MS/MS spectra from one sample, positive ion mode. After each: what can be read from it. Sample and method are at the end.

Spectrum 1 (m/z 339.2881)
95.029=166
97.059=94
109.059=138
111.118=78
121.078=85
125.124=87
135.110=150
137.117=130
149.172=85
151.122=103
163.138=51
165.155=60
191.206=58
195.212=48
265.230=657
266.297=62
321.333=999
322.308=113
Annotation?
Ion formula C21H39O3+; adduct and structure open. This scan alone may not settle the call. Retention 19.5 min.

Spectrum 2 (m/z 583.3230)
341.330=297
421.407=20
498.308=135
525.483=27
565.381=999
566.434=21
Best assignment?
Best ion formula, uncertain: C32H48NaO8+. This scan alone may not settle the call. Much of the strong signal is not assigned to this ion. Retention 19.6 min.

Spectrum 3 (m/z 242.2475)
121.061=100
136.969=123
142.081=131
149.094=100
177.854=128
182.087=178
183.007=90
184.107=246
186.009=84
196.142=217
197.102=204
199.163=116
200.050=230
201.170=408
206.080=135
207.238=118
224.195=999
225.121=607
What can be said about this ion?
Best ion formula, uncertain: C15H32NO+. This scan alone may not settle the call. Retention 19.6 min.

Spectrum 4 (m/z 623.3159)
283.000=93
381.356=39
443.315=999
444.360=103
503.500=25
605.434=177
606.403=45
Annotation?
Ion formula C27H53NaO12P+; adduct and structure open. This scan alone may not settle the call. Retention 19.7 min.

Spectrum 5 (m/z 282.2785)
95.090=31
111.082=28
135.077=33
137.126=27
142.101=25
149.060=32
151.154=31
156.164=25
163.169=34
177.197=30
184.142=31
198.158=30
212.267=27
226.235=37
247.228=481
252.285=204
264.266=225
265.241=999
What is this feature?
Best ion formula, uncertain: C18H36NO+. This scan alone may not settle the call. Retention 19.7 min.

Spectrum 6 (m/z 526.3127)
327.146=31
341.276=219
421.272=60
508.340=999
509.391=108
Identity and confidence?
Best ion formula, uncertain: C24H49NO9P+. This scan alone may not settle the call. Much of the strong signal is not assigned to this ion. Retention 19.8 min.

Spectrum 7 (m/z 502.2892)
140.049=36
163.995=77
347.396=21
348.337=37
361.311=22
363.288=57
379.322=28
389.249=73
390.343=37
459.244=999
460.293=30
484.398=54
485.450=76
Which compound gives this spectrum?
Best ion formula, uncertain: C23H46NNaO7P+. Retention 19.8 min.

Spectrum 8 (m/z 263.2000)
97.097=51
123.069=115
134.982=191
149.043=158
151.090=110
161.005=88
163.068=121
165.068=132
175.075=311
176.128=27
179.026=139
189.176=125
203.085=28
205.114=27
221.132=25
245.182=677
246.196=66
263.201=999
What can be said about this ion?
Ion formula C17H27O2+; adduct and structure open. This scan alone may not settle the call. Much of the strong signal is not assigned to this ion. Retention 19.8 min.

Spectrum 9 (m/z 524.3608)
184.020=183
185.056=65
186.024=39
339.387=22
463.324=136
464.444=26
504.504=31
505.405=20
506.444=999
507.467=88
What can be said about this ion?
Best ion formula, uncertain: C26H53NO7P+. The selected precursor is its M+2 isotope peak. Retention 19.9 min.

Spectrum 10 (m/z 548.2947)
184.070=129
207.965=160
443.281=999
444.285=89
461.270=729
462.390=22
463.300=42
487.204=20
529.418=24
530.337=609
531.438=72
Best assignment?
Tentatively the lipid LPS 18:0 (C24H48NO9P, [M+Na]+). Retention 19.9 min.

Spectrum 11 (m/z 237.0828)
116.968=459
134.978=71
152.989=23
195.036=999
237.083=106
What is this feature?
Likely calcium adduct ion: CaC8H21O3S+. Retention 20.0 min.

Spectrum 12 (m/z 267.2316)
95.085=341 (C7H11+)
109.101=387 (C8H13+)
113.059=278 (C6H9O2+)
123.117=427 (C9H15+)
137.132=878 (C10H17+)
141.091=256 (C8H13O2+)
151.148=402 (C11H19+)
165.127=385 (C11H17O+)
165.164=141 (C12H21+)
179.143=449 (C12H19O+ loss of C5H12O)
183.138=924 (C11H19O2+ loss of C6H12)
193.158=139 (C13H21O+ loss of C4H10O)
197.153=132 (C12H21O2+ loss of C5H10)
221.226=234 (C16H29+ loss of CH2O2)
224.979=916
231.211=266 (C17H27+ loss of 2 H2O)
249.221=999 (C17H29O+ loss of H2O)
267.231=942 (C17H31O2+ precursor)
Best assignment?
Likely formula C17H30O2 ([M+H]+, ion C17H31O2+). Retention 20.0 min.
Candidates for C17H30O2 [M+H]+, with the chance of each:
- 22% 4-dodecyl-2-methyl-2H-furan-5-one, CCCCCCCCCCCCC1=CC(C)OC1=O
- 7% Capensifuranone, CCCC(C)CC(C)CC(C)C1OC(=O)C(C)=C1C
- 6% 2-heptyl-4-hexyl-2H-furan-5-one, CCCCCCCC1C=C(CCCCCC)C(=O)O1
- 65% something else

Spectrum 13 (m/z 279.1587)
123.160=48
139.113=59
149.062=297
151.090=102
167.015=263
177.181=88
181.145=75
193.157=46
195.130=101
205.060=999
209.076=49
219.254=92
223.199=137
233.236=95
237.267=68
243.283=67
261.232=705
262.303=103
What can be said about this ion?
Ion formula C16H23O4+; adduct and structure open. This scan alone may not settle the call. Much of the strong signal is not assigned to this ion. Retention 20.2 min.

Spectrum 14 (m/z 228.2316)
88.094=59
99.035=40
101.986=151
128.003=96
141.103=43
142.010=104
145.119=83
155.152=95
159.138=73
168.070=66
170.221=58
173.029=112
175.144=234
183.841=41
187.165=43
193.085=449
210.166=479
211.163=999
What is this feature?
Best ion formula, uncertain: C14H30NO+. Retention 20.2 min.

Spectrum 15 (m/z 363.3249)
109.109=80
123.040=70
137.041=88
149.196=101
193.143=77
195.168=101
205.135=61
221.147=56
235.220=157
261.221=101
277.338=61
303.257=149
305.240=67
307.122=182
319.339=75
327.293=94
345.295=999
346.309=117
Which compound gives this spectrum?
Best ion formula, uncertain: C24H43O2+. This scan alone may not settle the call. Much of the strong signal is not assigned to this ion. Retention 20.3 min.

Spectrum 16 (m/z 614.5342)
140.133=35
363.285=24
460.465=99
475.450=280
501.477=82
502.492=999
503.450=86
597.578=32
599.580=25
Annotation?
Reads as inorganic or metal-containing ion. This scan alone may not settle the call. Retention 20.4 min.

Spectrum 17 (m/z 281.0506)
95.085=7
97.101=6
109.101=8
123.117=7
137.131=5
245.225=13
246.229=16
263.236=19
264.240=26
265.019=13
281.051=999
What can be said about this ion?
No confident formula. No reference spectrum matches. Retention 20.4 min.

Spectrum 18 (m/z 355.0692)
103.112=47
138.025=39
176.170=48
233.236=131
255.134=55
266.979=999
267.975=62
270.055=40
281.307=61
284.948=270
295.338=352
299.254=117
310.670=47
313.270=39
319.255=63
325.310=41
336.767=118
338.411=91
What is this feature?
Reads as siloxane background ion. This scan alone may not settle the call. Retention 20.5 min.

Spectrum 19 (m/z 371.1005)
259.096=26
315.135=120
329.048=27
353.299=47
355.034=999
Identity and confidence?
Reads as siloxane background ion. This scan alone may not settle the call. Retention 20.5 min.

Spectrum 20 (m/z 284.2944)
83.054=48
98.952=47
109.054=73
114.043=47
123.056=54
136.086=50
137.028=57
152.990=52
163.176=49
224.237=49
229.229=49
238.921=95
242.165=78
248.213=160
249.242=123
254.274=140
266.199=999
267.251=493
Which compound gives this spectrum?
Best ion formula, uncertain: C18H38NO+. Retention 20.6 min.

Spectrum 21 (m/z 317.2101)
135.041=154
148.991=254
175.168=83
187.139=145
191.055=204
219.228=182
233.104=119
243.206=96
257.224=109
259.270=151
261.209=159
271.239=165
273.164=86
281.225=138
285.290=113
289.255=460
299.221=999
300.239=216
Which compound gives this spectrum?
Ion formula C20H29O3+; adduct and structure open. This scan alone may not settle the call. Retention 20.7 min.

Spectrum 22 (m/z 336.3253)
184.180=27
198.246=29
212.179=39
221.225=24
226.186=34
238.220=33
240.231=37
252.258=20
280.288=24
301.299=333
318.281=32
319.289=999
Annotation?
Ion formula C22H42NO+; adduct and structure open. This scan alone may not settle the call. Retention 20.8 min.

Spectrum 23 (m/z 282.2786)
95.085=266 (C7H11+)
97.101=188 (C7H13+)
107.085=74 (C8H11+)
109.101=217 (C8H13+)
111.080=74 (C7H11O+)
111.116=107 (C8H15+)
121.101=138 (C9H13+)
123.117=147 (C9H15+)
128.107=75 (C7H14NO+)
135.117=158 (C10H15+)
137.132=73 (C10H17+)
149.132=114 (C11H17+)
163.148=83
164.151=75
248.245=401
265.253=82 (C18H33O+ loss of NH3)
266.255=314
282.279=999 (C18H36NO+ precursor)
Which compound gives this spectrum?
Ion formula C18H36NO+; adduct and structure open. Retention 20.8 min.

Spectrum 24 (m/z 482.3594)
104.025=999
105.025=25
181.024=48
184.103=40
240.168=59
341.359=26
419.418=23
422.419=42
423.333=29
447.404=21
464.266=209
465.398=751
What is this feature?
Likely the lipid LPC O-16:0 (C24H52NO6P, [M+H]+). This scan alone may not settle the call. Retention 20.9 min.

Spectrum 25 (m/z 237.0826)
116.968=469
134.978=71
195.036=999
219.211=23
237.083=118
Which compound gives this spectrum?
Likely calcium adduct ion: CaC8H21O3S+. Retention 21.0 min.

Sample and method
Species: Homo sapiens
MS platform: LTQ Orbitrap Velos
Preparation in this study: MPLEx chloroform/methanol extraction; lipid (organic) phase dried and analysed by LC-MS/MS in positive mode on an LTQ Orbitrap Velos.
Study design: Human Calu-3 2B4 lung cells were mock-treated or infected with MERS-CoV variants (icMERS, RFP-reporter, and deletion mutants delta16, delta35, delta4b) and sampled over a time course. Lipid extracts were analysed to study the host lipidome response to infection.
Sample metadata: treatment: icMERS-CoV infection; method: lipidomics, positive mode; material: Calu-3 2B4 cells; time: 0 hours
Project: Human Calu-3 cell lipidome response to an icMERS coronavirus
